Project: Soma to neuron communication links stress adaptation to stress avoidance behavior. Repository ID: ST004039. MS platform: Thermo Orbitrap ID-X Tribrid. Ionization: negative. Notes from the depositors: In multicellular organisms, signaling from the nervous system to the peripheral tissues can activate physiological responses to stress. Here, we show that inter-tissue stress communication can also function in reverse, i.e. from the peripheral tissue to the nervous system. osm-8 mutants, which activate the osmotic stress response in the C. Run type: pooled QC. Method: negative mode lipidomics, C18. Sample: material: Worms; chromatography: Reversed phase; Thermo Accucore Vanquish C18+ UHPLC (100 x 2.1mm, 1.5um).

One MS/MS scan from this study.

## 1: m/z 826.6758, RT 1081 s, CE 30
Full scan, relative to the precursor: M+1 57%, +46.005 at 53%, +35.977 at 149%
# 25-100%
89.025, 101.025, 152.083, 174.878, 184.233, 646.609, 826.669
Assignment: Best ion formula, uncertain: C48H92NO9-.
